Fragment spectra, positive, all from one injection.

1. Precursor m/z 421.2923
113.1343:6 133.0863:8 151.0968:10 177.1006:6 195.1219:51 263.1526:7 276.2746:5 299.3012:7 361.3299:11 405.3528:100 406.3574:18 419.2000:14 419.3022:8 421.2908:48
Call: Ion formula C23H42NaO5+; adduct and structure open. Another ion of the same compound would help confirm this. Some main peaks are unassigned, so the spectrum may be mixed. Elutes at 7.6 min.

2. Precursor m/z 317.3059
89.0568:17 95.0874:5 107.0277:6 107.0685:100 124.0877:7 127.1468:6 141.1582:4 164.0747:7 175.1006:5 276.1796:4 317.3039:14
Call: Ion formula probably C19H41O3+. A better scan would help confirm this. Some main peaks are unassigned, so the spectrum may be mixed. Elutes at 7.6 min.

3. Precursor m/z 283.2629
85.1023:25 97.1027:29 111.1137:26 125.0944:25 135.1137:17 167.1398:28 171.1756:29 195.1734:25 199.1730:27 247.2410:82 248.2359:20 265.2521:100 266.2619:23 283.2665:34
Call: Ion formula C18H35O2+; adduct and structure open. Elutes at 7.6 min.

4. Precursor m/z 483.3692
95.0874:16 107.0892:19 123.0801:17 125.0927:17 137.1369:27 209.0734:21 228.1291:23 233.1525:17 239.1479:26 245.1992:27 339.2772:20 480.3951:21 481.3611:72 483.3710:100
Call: Ion formula probably C28H51O6+. May be an in-source fragment. Some main peaks are unassigned, so the spectrum may be mixed. Elutes at 7.7 min.

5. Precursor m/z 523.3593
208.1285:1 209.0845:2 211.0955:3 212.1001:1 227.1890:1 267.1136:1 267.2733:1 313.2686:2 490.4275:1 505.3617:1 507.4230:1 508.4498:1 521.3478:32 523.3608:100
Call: Ion formula C28H52NaO7+; adduct and structure open. Another ion of the same compound would help confirm this. Elutes at 7.7 min.

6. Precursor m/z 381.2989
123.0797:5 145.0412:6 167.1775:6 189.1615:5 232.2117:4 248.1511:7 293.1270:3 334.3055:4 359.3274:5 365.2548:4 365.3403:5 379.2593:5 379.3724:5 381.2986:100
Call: Ion formula C21H42NaO4+; adduct and structure open. Another ion of the same compound would help confirm this. Elutes at 7.7 min.

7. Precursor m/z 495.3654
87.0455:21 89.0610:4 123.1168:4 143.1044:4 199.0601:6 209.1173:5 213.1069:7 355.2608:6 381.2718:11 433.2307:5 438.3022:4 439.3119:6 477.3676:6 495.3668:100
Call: Ion formula C27H52NaO6+; adduct and structure open. Another ion of the same compound would help confirm this. Elutes at 7.7 min.

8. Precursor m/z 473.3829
97.0997:9 115.0770:9 167.1805:9[C12H23+] 217.1446:17[C11H21O4+] 234.1385:9 239.2309:15 307.1902:8 313.2724:44[C19H37O3+] 314.2654:9 411.3356:10 455.3694:100[C27H51O5+ loss of H2O] 456.3582:20 456.3844:23 471.3423:9
Call: Ion formula probably C27H53O6+. Elutes at 7.7 min.

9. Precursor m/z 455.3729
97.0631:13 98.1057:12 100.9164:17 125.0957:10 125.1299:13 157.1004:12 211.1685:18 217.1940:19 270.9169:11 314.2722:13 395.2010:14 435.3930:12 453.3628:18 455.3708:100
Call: Ion formula probably C27H51O5+. Another ion of the same compound would help confirm this. Elutes at 7.7 min.

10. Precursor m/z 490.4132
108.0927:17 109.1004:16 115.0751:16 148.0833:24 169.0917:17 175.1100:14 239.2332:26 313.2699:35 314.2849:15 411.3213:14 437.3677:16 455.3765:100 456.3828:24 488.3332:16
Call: Ion formula probably C27H56NO6+. Another ion of the same compound would help confirm this. Elutes at 7.7 min.

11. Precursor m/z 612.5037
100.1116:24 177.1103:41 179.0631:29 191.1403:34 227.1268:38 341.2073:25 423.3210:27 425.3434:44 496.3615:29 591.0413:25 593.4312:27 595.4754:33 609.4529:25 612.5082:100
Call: Ion formula probably C32H70NO9+. Elutes at 7.8 min.

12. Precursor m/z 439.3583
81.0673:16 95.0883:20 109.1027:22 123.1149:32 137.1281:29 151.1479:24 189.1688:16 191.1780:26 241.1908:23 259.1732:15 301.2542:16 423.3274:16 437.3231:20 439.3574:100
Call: Ion formula probably C30H47O2+. Some main peaks are unassigned, so the spectrum may be mixed. Elutes at 7.8 min.

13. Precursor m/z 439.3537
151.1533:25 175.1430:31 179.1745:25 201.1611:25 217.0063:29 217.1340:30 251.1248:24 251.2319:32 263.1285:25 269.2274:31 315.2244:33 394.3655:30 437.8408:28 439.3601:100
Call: Ion formula probably C30H47O2+. A better scan would help confirm this. Some main peaks are unassigned, so the spectrum may be mixed. Elutes at 7.8 min.

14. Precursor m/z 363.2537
97.0593:18 99.1179:100[C7H15+] 149.0236:41[C8H5O3+] 150.0245:20 151.0983:18 167.0364:14 185.1381:16 317.2902:19 323.2278:12
Call: Ion formula probably C22H35O4+. Estimated probability 0.87. Elutes at 7.8 min.
Chance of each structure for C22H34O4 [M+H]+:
- 0.20 Diisoheptyl phthalate, CC(C)CCCCOC(=O)c1ccccc1C(=O)OCCCCC(C)C
- 0.07 bis(2,3-dimethylpentan-2-yl) benzene-1,2-dicarboxylate, CCC(C)C(C)(C)OC(=O)c1ccccc1C(=O)OC(C)(C)C(C)CC
- 0.06 Diheptyl phthalate, CCCCCCCOC(=O)c1ccccc1C(=O)OCCCCCCC
- 0.06 bis(3-ethylpentan-3-yl) benzene-1,2-dicarboxylate, CCC(CC)(CC)OC(=O)c1ccccc1C(=O)OC(CC)(CC)CC
- 0.04 bis(2,3,3-trimethylbutyl) benzene-1,2-dicarboxylate, CC(COC(=O)c1ccccc1C(=O)OCC(C)C(C)(C)C)C(C)(C)C
- 0.57 other

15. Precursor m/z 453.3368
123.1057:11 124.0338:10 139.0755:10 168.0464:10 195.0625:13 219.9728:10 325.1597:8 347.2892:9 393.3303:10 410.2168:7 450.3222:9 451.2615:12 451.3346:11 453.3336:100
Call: Ion formula probably C30H45O3+. A better scan would help confirm this. Elutes at 7.8 min.

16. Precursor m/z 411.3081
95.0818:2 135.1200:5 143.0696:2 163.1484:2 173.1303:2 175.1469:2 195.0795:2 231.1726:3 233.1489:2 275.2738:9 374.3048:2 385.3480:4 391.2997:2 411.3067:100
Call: Ion formula probably C24H43O5+. A better scan would help confirm this. Elutes at 7.9 min.

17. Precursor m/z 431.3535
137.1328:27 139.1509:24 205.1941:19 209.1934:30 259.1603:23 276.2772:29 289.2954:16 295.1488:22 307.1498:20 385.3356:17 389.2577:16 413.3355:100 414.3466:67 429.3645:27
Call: Ion formula probably C28H47O3+. A better scan would help confirm this. Some main peaks are unassigned, so the spectrum may be mixed. Elutes at 7.9 min.

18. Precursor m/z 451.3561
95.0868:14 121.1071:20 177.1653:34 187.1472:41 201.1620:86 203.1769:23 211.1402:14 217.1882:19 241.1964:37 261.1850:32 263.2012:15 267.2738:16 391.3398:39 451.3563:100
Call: Ion formula C31H47O2+; adduct and structure open. Elutes at 7.9 min.

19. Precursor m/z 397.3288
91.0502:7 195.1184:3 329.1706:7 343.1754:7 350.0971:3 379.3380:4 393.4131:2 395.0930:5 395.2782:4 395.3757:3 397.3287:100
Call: Ion formula C22H46NaO4+; adduct and structure open. Another ion of the same compound would help confirm this. Elutes at 7.9 min.

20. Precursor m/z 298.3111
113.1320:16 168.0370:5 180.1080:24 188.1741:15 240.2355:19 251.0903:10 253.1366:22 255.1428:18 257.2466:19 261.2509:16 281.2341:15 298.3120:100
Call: Ion formula probably C19H40NO+. Some main peaks are unassigned, so the spectrum may be mixed. Elutes at 7.9 min.

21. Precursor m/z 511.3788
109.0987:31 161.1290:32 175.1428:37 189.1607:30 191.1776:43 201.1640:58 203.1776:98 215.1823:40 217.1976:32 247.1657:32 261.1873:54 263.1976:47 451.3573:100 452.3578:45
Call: Ion formula C33H51O4+; adduct and structure open. A better scan would help confirm this. Some main peaks are unassigned, so the spectrum may be mixed. Elutes at 7.9 min.

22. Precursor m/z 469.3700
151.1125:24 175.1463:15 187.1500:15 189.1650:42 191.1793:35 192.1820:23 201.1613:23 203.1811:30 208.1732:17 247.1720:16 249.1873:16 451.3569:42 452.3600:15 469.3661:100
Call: Ion formula probably C31H49O3+. Elutes at 7.9 min.

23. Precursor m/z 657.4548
171.1037:25 187.0951:26[C9H15O4+] 189.1095:19 213.1111:81[C11H17O4+] 227.1284:60[C12H19O4+] 383.2089:77[C20H31O7+] 384.2018:50 401.2186:100[C20H33O8+] 402.2172:67 469.3465:53 470.3549:27 483.3637:61 639.4489:57[C36H63O9+ loss of H2O] 657.4468:15
Call: Ion formula probably C36H65O10+. Elutes at 7.9 min.

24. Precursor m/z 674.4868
123.0789:16 189.1124:19[C9H17O4+] 213.1097:39 219.1154:19[C17H15+] 227.1271:53[C12H19O4+] 228.1346:16 239.2356:15[C16H31O+] 383.2035:56 384.2139:22[C20H32O7+•] 401.2178:32[C20H33O8+] 483.3728:63 639.4434:100[C36H63O9+ loss of H2O + NH3] 640.4511:21[C36H64O9+•] 657.4607:23[C36H65O10+ loss of NH3]
Call: Ion formula probably C36H68NO10+. Elutes at 7.9 min.

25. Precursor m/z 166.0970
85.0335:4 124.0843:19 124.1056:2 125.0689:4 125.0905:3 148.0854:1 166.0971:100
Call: Ion formula probably C8H12N3O+. A better scan would help confirm this. Elutes at 8.0 min.

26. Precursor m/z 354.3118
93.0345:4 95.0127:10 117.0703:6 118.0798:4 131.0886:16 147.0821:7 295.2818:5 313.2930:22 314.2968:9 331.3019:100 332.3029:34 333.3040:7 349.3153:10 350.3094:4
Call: Fragments with one fitting formula: 117.0703 C9H9+, 95.0127 C5H3O2+. Elutes at 8.0 min.

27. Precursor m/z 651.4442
75.0438:5[C3H7O2+] 129.0909:5[C7H13O2+] 151.1234:5 183.0727:4 183.1020:5[C10H15O3+] 191.1071:5[C12H15O2+] 237.1455:5[C12H22NaO3+] 315.2841:4 395.2004:4 438.3390:4 463.3405:6 632.4892:4 649.4296:12 651.4453:100[precursor]
Call: Ion formula probably C35H64NaO9+. Another ion of the same compound would help confirm this. Estimated probability 0.77. Elutes at 8.0 min.

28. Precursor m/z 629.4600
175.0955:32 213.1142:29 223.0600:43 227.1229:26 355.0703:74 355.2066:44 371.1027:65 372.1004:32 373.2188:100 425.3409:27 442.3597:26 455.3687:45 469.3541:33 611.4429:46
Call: Ion formula probably C35H65O9+. A better scan would help confirm this. Some main peaks are unassigned, so the spectrum may be mixed. Elutes at 8.0 min.

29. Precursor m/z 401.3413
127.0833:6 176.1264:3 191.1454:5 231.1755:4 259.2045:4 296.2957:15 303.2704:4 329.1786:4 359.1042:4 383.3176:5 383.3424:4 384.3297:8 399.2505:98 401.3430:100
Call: Ion formula probably C27H45O2+. Elutes at 8.0 min.

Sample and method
Organism or sample type: Homo sapiens
Instrument: maXis
Preparation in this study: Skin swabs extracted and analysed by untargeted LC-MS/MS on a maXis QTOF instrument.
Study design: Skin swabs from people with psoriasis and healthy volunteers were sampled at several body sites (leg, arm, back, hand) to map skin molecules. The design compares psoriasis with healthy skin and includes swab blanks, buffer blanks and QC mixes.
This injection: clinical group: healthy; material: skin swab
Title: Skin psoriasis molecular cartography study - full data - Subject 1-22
